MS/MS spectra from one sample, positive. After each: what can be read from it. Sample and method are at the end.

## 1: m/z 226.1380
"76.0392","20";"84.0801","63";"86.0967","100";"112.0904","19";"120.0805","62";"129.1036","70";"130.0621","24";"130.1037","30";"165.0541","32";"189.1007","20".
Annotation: Fragments with one fitting formula: 120.0805 C8H10N+, 86.0967 C5H12N+, 84.0801 C5H10N+, 76.0392 C2H6NO2+. No formula scored well. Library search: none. tR 1.7 min.

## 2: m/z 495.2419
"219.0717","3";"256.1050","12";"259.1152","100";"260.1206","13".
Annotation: Ion formula probably C20H40NaO12+. Another ion of the same compound would help confirm this. tR 1.8 min.
Peak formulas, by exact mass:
259.1152 C10H20NaO6+

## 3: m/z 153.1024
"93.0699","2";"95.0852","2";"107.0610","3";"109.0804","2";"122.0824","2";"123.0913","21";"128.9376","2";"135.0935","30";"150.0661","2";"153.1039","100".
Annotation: Ion formula probably C8H13N2O+. This scan alone may not settle the call. tR 1.9 min.

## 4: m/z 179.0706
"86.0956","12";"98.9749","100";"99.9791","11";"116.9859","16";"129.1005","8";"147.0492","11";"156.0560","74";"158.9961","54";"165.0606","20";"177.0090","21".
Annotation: No formula scored well. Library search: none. tR 1.9 min.

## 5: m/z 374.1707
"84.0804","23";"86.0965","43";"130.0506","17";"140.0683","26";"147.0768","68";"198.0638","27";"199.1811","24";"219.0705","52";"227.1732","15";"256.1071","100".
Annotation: Ion formula probably C17H25N3NaO5+. Another ion of the same compound would help confirm this. tR 2.0 min.
Peak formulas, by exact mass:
199.1811 C11H23N2O+ (loss of C6H2NNaO4)
198.0638 C9H9N3NaO+ (loss of C8H16O4)
147.0768 C5H11N2O3+
140.0683 C5H11NNaO2+
130.0506 C5H8NO3+
86.0965 C5H12N+
84.0804 C5H10N+

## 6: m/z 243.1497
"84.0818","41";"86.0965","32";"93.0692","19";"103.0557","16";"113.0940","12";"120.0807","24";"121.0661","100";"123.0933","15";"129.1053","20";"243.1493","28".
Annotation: Likely formula C15H18N2O ([M+H]+, ion C15H19N2O+). tR 2.0 min.
Peak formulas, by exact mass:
243.1493 C15H19N2O+ precursor
121.0661 C8H9O+ (loss of C7H10N2)
120.0807 C8H10N+ (loss of C7H9NO)
93.0692 C7H9+ (loss of C8H10N2O)
86.0965 C5H12N+ (loss of C10H7NO)
84.0818 C5H10N+ (loss of C10H9NO)

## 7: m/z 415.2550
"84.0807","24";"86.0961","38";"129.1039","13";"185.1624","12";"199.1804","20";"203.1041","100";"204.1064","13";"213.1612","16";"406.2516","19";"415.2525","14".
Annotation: Ion formula probably C19H35N4O6+. This scan alone may not settle the call. tR 2.0 min.
Peak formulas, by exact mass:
415.2525 C19H35N4O6+ precursor
213.1612 C11H21N2O2+
203.1041 C8H15N2O4+
199.1804 C11H23N2O+
86.0961 C5H12N+
84.0807 C5H10N+

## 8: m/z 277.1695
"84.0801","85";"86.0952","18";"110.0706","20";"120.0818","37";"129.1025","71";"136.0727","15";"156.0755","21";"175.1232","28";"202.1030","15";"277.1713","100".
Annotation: Fragments with one fitting formula: 120.0818 C8H10N+, 84.0801 C5H10N+. No formula scored well. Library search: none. tR 2.0 min.

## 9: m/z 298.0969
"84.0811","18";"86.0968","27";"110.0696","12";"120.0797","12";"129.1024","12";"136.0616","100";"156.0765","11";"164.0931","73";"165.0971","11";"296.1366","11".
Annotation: [M+H]+ of C11H15N5O3S; a weak lead is 5'-methylthioadenosine, CSCC1OC(n2cnc3c(N)ncnc32)C(O)C1O or something close to it. tR 2.0 min.
Peak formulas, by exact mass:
164.0931 C7H10N5+ (loss of C4H6O3S)
156.0765 C6H10N3O2+ (loss of C5H6N2OS)
136.0616 C5H6N5+ (loss of C6H10O3S)
129.1024 C6H13N2O+ (loss of C5H3N3O2S)
86.0968 C5H12N+
84.0811 C5H10N+

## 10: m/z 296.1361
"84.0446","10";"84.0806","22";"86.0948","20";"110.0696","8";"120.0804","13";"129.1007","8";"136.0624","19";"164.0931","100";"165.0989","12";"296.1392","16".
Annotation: Tentatively N6,N6-Dimethyladenosine, CN(C)c1ncnc2c1ncn2C1OC(CO)C(O)C1O (C12H17N5O4, [M+H]+). tR 2.1 min.
Chance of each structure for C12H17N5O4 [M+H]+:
N6,N6-Dimethyladenosine, CN(C)c1ncnc2c1ncn2C1OC(CO)C(O)C1O (62%)
none of these (38%)
Peak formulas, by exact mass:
296.1392 C12H18N5O4+ precursor
164.0931 C7H10N5+ (loss of C5H8O4)
136.0624 C5H6N5+ (loss of C7H12O4)
120.0804 C8H10N+ (loss of C4H8N4O4)
84.0806 C5H10N+
84.0446 C4H6NO+

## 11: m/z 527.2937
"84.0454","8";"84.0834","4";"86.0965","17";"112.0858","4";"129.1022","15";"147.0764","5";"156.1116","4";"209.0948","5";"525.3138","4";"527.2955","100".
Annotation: Fragments with one fitting formula: 147.0764 C5H11N2O3+, 86.0965 C5H12N+, 84.0454 C4H6NO+. No formula scored well. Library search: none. tR 2.1 min.

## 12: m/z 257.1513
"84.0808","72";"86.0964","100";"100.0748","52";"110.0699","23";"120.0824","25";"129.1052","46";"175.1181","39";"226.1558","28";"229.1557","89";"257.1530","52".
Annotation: Precursor loses CO to 229.1557. Fragments with one fitting formula: 86.0964 C5H12N+, 84.0808 C5H10N+. No formula scored well. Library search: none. tR 2.1 min.

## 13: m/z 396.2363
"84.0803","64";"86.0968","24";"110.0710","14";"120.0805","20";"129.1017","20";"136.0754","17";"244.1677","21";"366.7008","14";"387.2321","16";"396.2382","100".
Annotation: Fragments with one fitting formula: 120.0805 C8H10N+, 110.0710 C5H8N3+, 86.0968 C5H12N+, 84.0803 C5H10N+. No formula scored well. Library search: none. tR 2.1 min.

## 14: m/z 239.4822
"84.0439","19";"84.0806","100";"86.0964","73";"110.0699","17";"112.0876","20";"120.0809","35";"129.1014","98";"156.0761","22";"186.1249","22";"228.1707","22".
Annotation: No formula scored well. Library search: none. tR 2.2 min.

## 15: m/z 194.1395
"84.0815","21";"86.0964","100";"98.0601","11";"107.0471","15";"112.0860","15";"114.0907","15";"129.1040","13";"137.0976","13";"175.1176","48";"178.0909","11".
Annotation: Ion formula probably C8H20NO4+. tR 2.2 min.
Peak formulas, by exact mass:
114.0907 C6H12NO+ (loss of C2H8O3)
98.0601 C5H8NO+ (loss of C3H12O3)
86.0964 C5H12N+ (loss of C3H8O4)
84.0815 C5H10N+ (loss of C3H10O4)

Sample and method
Organism or sample type: Eggerthella lenta
Instrument: maXis
Preparation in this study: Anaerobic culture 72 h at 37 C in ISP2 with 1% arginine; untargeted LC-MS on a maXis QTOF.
Strain: 16A
Setting: anaerobic, 37 C
Time: 72 h
Medium: ISP2 with 1% arginine
Method: maXis
Data set: UCSF E lenta cultures of 30 isolates
Tags: culture
